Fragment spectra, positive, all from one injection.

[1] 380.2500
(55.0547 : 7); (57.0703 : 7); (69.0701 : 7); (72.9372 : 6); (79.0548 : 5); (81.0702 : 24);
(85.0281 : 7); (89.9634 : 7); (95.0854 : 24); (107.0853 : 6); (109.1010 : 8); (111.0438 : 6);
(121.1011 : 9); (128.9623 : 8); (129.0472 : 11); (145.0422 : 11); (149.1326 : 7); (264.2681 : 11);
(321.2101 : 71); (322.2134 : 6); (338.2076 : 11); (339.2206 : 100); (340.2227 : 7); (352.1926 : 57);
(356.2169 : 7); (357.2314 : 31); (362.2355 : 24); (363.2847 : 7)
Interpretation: Low-mass fragments fit 149.1326 C11H17+, 121.1011 C9H13+, 109.1010 C8H13+, 107.0853 C8H11+, 95.0854 C7H11+, 85.0281 C4H5O2+, 81.0702 C6H9+, 79.0548 C6H7+, 69.0701 C5H9+, 57.0703 C4H9+, 55.0547 C4H7+. It comes off at 7.3 min.

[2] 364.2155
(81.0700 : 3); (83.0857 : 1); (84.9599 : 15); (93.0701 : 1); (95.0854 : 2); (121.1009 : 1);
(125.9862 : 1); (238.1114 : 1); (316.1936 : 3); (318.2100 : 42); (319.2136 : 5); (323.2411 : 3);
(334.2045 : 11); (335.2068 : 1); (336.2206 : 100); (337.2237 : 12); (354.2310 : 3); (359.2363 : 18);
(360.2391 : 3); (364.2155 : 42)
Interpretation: Candidate ion formulas, none certain: C17H34NO5S+ (score 0.52, explains 60%). The first would be C17H33NO5S as [M+H]+. If C17H34NO5S+: main product ions: 336.2206 C16H34NO4S+, 334.2045 C16H32NO4S+, 318.2100 C16H32NO3S+. Mass differences fit CO to 336.2206, CH2O to 334.2045, CH2O2 to 318.2100. It comes off at 7.3 min.

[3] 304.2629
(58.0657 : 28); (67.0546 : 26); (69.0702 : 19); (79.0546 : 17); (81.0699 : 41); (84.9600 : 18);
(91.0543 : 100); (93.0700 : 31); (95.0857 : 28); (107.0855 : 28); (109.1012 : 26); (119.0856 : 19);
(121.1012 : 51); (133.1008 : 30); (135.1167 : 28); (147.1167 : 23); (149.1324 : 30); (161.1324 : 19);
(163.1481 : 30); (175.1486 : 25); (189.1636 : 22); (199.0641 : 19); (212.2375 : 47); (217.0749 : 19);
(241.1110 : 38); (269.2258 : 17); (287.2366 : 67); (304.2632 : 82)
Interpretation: The ion is C20H34NO+. A better scan would help confirm this. (p = 0.94). It comes off at 7.3 min.
Peaks:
  m/z 58.0657 C3H8N+
  m/z 67.0546 C5H7+
  m/z 69.0702 C5H9+
  m/z 79.0546 C6H7+
  m/z 81.0699 C6H9+
  m/z 91.0543 C7H7+
  m/z 93.0700 C7H9+
  m/z 95.0857 C7H11+
  m/z 107.0855 C8H11+
  m/z 109.1012 C8H13+
  m/z 119.0856 C9H11+
  m/z 121.1012 C9H13+
  m/z 133.1008 C10H13+
  m/z 135.1167 C10H15+
  m/z 147.1167 C11H15+
  m/z 149.1324 C11H17+
  m/z 161.1324 C12H17+
  m/z 163.1481 C12H19+
  m/z 175.1486 C13H19+
  m/z 189.1636 C14H21+
  m/z 212.2375 C14H30N+
  m/z 269.2258 C20H29+
  m/z 287.2366 C20H31O+
  m/z 304.2632 precursor

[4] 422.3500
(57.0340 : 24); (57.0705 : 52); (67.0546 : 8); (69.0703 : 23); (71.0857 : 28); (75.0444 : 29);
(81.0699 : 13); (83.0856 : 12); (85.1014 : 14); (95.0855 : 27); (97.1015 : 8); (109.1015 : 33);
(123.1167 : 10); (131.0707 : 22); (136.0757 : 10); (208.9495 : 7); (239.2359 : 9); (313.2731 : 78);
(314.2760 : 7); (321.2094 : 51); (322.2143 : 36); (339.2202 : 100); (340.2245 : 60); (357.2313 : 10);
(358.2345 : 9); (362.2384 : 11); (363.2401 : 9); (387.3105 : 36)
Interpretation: The ion is C22H48NO6+. Class: Glycerolipids. (p = 0.94). It comes off at 7.4 min.
Peaks:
  m/z 57.0340 C3H5O+
  m/z 57.0705 C4H9+
  m/z 67.0546 C5H7+
  m/z 69.0703 C5H9+
  m/z 71.0857 C5H11+
  m/z 75.0444 C3H7O2+
  m/z 81.0699 C6H9+
  m/z 83.0856 C6H11+
  m/z 85.1014 C6H13+
  m/z 95.0855 C7H11+
  m/z 97.1015 C7H13+
  m/z 109.1015 C8H13+
  m/z 123.1167 C9H15+
  m/z 131.0707 C6H11O3+
  m/z 313.2731 C19H37O3+
  m/z 387.3105 C22H43O5+

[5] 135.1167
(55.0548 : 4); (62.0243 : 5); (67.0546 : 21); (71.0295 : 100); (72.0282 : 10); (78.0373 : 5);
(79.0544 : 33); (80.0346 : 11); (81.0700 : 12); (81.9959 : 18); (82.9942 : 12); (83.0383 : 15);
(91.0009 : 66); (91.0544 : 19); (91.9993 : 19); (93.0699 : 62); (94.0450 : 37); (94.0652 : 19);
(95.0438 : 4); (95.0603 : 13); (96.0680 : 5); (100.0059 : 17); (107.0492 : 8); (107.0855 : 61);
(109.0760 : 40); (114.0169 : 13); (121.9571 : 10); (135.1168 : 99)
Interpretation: The ion is C10H15+. It comes off at 7.3 min.

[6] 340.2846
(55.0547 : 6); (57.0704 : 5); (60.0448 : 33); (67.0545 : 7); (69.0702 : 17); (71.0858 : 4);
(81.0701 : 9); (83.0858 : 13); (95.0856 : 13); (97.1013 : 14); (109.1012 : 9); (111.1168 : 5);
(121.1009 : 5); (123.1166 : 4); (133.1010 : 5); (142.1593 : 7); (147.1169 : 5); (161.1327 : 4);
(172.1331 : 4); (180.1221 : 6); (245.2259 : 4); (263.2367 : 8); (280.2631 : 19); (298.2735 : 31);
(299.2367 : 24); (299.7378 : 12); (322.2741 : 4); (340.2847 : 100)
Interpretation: C20H38NO3+; most likely C20H37NO3 as [M+H]+. No structure assigned. Class: Fatty Acyls. (p = 0.78). It comes off at 7.3 min.
Peaks:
  m/z 55.0547 C4H7+
  m/z 57.0704 C4H9+
  m/z 60.0448 C2H6NO+
  m/z 67.0545 C5H7+
  m/z 69.0702 C5H9+
  m/z 71.0858 C5H11+
  m/z 81.0701 C6H9+
  m/z 83.0858 C6H11+
  m/z 95.0856 C7H11+
  m/z 97.1013 C7H13+
  m/z 109.1012 C8H13+
  m/z 111.1168 C8H15+
  m/z 121.1009 C9H13+
  m/z 123.1166 C9H15+
  m/z 133.1010 C10H13+
  m/z 142.1593 C9H20N+
  m/z 147.1169 C11H15+
  m/z 161.1327 C12H17+
  m/z 172.1331 C9H18NO2+
  m/z 245.2259 C18H29+
  m/z 263.2367 C18H31O+
  m/z 280.2631 C18H34NO+
  m/z 298.2735 C18H36NO2+
  m/z 322.2741 C20H36NO2+
  m/z 340.2847 precursor

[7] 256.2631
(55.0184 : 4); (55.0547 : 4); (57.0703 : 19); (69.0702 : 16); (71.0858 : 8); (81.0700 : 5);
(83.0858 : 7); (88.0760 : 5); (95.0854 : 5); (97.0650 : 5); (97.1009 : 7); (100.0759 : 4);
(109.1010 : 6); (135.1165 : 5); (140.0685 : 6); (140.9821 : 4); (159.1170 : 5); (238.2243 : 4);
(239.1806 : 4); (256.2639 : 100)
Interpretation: C16H34NO+; most likely C16H33NO as [M+H]+. No structure assigned. (p = 0.88). It comes off at 7.3 min.
Structure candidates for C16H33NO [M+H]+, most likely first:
  Palmitamide, CCCCCCCCCCCCCCCC(N)=O, p=0.24
  not listed, p=0.76
Peaks:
  m/z 55.0184 C3H3O+
  m/z 55.0547 C4H7+
  m/z 57.0703 C4H9+
  m/z 69.0702 C5H9+
  m/z 71.0858 C5H11+
  m/z 81.0700 C6H9+
  m/z 83.0858 C6H11+
  m/z 88.0760 C4H10NO+
  m/z 95.0854 C7H11+
  m/z 97.0650 C6H9O+
  m/z 97.1009 C7H13+
  m/z 100.0759 C5H10NO+
  m/z 109.1010 C8H13+
  m/z 135.1165 C10H15+
  m/z 256.2639 precursor

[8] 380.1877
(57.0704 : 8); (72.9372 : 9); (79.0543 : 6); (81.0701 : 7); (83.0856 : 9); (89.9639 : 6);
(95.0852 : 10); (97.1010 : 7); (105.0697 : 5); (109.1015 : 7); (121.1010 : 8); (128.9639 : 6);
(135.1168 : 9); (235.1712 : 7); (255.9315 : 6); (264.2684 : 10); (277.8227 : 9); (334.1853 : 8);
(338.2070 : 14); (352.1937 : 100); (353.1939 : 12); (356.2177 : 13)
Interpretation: Candidate ion formulas, none certain: C20H30NO4S+ (score 0.28, explains 58%). Mass differences fit CO to 352.1937. Low-mass fragments fit 135.1168 C10H15+, 121.1010 C9H13+, 109.1015 C8H13+, 105.0697 C8H9+, 97.1010 C7H13+, 95.0852 C7H11+, 83.0856 C6H11+, 81.0701 C6H9+, 79.0543 C6H7+, 57.0704 C4H9+. It comes off at 7.3 min.

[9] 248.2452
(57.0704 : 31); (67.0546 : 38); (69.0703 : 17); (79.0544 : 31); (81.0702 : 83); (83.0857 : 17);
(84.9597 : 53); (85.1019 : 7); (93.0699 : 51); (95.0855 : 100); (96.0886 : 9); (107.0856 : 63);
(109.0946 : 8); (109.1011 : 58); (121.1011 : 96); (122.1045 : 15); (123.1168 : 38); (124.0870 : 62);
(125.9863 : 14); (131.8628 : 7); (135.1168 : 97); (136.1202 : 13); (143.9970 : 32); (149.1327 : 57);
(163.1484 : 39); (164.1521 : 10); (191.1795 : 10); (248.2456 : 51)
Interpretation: The ion is C18H31+. What was isolated is the M+1 isotope of that ion. (p = 0.92). It comes off at 7.4 min.

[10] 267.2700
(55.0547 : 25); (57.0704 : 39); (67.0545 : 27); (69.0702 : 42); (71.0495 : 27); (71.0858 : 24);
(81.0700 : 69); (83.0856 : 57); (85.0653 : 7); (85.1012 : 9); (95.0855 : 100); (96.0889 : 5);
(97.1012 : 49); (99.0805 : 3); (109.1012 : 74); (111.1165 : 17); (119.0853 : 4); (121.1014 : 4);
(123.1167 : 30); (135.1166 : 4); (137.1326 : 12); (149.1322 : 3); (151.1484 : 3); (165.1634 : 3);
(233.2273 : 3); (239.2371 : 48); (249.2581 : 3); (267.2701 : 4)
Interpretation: Low-mass fragments fit 137.1326 C10H17+, 123.1167 C9H15+, 109.1012 C8H13+, 97.1012 C7H13+, 95.0855 C7H11+, 85.1012 C6H13+, 85.0653 C5H9O+, 83.0856 C6H11+, 81.0700 C6H9+, 71.0858 C5H11+, 71.0495 C4H7O+, 69.0702 C5H9+, 67.0545 C5H7+, 57.0704 C4H9+, 55.0547 C4H7+. It comes off at 7.3 min.

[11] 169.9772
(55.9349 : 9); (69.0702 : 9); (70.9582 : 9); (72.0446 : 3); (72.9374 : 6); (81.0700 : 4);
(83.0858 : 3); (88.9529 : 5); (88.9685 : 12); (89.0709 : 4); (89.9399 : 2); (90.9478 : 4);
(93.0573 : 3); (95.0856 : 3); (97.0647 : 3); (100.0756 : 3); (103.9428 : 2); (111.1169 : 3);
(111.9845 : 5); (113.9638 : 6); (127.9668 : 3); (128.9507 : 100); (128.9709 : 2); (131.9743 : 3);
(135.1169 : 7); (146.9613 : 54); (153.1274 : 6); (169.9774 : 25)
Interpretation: Reads as inorganic or metal-containing ion. (p = 0.80). It comes off at 7.4 min.

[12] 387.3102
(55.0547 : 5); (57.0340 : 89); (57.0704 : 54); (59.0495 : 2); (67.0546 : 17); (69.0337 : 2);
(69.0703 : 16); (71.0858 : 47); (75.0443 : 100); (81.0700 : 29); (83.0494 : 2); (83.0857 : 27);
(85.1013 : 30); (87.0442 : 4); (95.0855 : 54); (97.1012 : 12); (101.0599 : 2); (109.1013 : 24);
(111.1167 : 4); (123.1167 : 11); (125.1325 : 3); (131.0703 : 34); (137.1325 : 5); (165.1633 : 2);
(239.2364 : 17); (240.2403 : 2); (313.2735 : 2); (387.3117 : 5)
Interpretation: C22H43O5+; most likely C22H42O5 as [M+H]+. No structure assigned. Class: Glycerolipids. (p = 0.85). It comes off at 7.3 min.
Peaks:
  m/z 55.0547 C4H7+
  m/z 57.0340 C3H5O+
  m/z 57.0704 C4H9+
  m/z 67.0546 C5H7+
  m/z 69.0703 C5H9+
  m/z 71.0858 C5H11+
  m/z 75.0443 C3H7O2+
  m/z 81.0700 C6H9+
  m/z 83.0857 C6H11+
  m/z 85.1013 C6H13+
  m/z 87.0442 C4H7O2+
  m/z 95.0855 C7H11+
  m/z 97.1012 C7H13+
  m/z 109.1013 C8H13+
  m/z 111.1167 C8H15+
  m/z 123.1167 C9H15+
  m/z 131.0703 C6H11O3+
  m/z 137.1325 C10H17+
  m/z 239.2364 C16H31O+
  m/z 387.3117 precursor

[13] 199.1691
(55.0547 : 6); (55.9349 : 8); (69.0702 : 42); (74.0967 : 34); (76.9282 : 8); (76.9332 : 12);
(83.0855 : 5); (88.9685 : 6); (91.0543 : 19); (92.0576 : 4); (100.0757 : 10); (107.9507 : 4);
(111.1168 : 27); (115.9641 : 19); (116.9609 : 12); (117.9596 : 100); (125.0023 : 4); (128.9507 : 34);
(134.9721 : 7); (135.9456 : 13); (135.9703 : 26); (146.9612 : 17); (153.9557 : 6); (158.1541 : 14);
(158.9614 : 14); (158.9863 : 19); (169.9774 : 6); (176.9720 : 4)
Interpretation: C12H23O2+; most likely C12H22O2 as [M+H]+. No structure assigned. Some main peaks are unassigned, so the spectrum may be mixed. It comes off at 7.2 min.

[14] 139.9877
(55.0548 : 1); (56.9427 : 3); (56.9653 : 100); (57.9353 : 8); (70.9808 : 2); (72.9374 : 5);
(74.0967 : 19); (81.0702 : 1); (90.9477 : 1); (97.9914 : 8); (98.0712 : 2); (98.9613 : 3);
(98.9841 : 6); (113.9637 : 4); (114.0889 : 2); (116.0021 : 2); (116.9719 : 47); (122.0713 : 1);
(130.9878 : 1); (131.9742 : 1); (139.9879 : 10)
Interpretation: Reads as inorganic or metal-containing ion. (p = 0.80). It comes off at 7.4 min.

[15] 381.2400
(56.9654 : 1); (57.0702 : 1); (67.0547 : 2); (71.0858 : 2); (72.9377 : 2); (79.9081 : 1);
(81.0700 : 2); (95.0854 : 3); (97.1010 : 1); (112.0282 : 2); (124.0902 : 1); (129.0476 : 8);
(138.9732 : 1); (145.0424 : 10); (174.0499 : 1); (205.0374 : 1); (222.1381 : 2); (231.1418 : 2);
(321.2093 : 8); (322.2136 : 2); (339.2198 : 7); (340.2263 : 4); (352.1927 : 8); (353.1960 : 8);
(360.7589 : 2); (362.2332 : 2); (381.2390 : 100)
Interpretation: Low-mass fragments fit 97.1010 C7H13+, 95.0854 C7H11+, 81.0700 C6H9+, 71.0858 C5H11+, 67.0547 C5H7+, 57.0702 C4H9+. It comes off at 7.4 min.

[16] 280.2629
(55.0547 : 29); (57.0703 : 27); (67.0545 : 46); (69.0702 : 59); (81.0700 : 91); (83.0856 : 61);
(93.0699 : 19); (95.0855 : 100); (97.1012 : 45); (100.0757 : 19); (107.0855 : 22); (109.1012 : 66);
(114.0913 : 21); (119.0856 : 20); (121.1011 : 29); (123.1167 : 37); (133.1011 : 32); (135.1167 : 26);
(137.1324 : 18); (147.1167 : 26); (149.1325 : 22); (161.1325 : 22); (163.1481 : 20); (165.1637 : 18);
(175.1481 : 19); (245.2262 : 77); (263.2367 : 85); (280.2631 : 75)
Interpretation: The ion is C18H34NO+. Class: Fatty Acyls. (p = 1.00). It comes off at 7.3 min.
Peaks:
  m/z 55.0547 C4H7+
  m/z 57.0703 C4H9+
  m/z 67.0545 C5H7+
  m/z 69.0702 C5H9+
  m/z 81.0700 C6H9+
  m/z 83.0856 C6H11+
  m/z 93.0699 C7H9+
  m/z 95.0855 C7H11+
  m/z 97.1012 C7H13+
  m/z 100.0757 C5H10NO+
  m/z 107.0855 C8H11+
  m/z 109.1012 C8H13+
  m/z 114.0913 C6H12NO+
  m/z 119.0856 C9H11+
  m/z 121.1011 C9H13+
  m/z 123.1167 C9H15+
  m/z 133.1011 C10H13+
  m/z 135.1167 C10H15+
  m/z 137.1324 C10H17+
  m/z 147.1167 C11H15+
  m/z 149.1325 C11H17+
  m/z 163.1481 C12H19+
  m/z 165.1637 C12H21+
  m/z 245.2262 C18H29+
  m/z 263.2367 C18H31O+
  m/z 280.2631 precursor

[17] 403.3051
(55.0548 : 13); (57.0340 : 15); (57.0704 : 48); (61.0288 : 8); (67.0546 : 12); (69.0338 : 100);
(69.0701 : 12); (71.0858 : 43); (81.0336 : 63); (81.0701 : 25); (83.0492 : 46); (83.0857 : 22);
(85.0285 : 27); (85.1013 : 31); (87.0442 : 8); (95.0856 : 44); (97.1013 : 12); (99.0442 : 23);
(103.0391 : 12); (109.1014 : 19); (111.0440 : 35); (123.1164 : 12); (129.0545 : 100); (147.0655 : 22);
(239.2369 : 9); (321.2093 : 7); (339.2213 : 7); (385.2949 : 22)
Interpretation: [M+H]+ of C22H42O6; a weak lead is Span 40, CCCCCCCCCCCCCCCC(=O)OCC(O)C1OCC(O)C1O or something close to it. Class: Fatty Acyls. (p = 0.66). It comes off at 7.4 min.
Structure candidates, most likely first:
  Span 40, CCCCCCCCCCCCCCCC(=O)OCC(O)C1OCC(O)C1O as [M+H]+, p=0.66
  CCCCCCCCCCCCCCCC(=O)OC(C(O)CO)C(O)C(O)CO as [M+H-H2O]+, p=0.07
  CCCCCCCCCCCCCCCC(=O)OC(CO)C(O)C(O)C(O)CO as [M+H-H2O]+, p=0.06
  2,3,4,5,6-pentahydroxyhexyl hexadecanoate, CCCCCCCCCCCCCCCC(=O)OCC(O)C(O)C(O)C(O)CO as [M+H-H2O]+, p=0.05
  CCCCCCCCCCCCCCCC(=O)OC(CO)C1OCC(O)C1O as [M+H]+, p=0.04
  not listed, p=0.12
Peaks:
  m/z 55.0548 C4H7+
  m/z 57.0340 C3H5O+
  m/z 57.0704 C4H9+
  m/z 61.0288 C2H5O2+
  m/z 67.0546 C5H7+
  m/z 69.0338 C4H5O+
  m/z 69.0701 C5H9+
  m/z 71.0858 C5H11+
  m/z 81.0336 C5H5O+
  m/z 81.0701 C6H9+
  m/z 83.0492 C5H7O+
  m/z 83.0857 C6H11+
  m/z 85.0285 C4H5O2+
  m/z 85.1013 C6H13+
  m/z 87.0442 C4H7O2+
  m/z 95.0856 C7H11+
  m/z 97.1013 C7H13+
  m/z 99.0442 C5H7O2+
  m/z 103.0391 C4H7O3+
  m/z 109.1014 C8H13+
  m/z 111.0440 C6H7O2+
  m/z 123.1164 C9H15+
  m/z 129.0545 C6H9O3+
  m/z 147.0655 C6H11O4+
  m/z 239.2369 C16H31O+
  m/z 385.2949 C22H41O5+

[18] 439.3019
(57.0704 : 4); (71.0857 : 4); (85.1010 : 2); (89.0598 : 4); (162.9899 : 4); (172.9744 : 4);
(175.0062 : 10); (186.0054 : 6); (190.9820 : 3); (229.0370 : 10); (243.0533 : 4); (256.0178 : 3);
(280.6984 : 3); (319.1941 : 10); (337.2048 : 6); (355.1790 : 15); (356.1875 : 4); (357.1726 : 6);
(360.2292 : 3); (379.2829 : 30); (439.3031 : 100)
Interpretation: C23H44NaO6+; most likely C23H44O6 as [M+Na]+. No structure assigned. It comes off at 7.4 min.

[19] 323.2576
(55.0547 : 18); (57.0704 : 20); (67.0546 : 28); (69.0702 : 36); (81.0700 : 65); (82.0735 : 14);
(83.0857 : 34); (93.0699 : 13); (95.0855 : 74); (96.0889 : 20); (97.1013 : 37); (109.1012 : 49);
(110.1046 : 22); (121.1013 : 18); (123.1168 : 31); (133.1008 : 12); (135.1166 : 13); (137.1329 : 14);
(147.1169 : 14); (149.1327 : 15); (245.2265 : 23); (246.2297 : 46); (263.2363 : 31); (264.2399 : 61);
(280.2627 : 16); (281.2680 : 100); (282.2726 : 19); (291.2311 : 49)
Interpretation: The ion is C20H35O3+. (p = 0.97). It comes off at 7.3 min.
Peaks:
  m/z 55.0547 C4H7+
  m/z 57.0704 C4H9+
  m/z 67.0546 C5H7+
  m/z 69.0702 C5H9+
  m/z 81.0700 C6H9+
  m/z 83.0857 C6H11+
  m/z 93.0699 C7H9+
  m/z 95.0855 C7H11+
  m/z 97.1013 C7H13+
  m/z 109.1012 C8H13+
  m/z 121.1013 C9H13+
  m/z 123.1168 C9H15+
  m/z 133.1008 C10H13+
  m/z 135.1166 C10H15+
  m/z 137.1329 C10H17+
  m/z 147.1169 C11H15+
  m/z 149.1327 C11H17+
  m/z 245.2265 C18H29+
  m/z 263.2363 C18H31O+
  m/z 291.2311 C19H31O2+

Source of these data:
Organism or sample type: Mus musculus
Acquired on: Q Exactive
Extract: methanol-water (4:1)
Method: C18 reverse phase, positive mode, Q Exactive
Treatment: sleep deprivation
Material: serum
Strain: C57BL/6N
Dataset: ONR Primary - plasma
MassIVE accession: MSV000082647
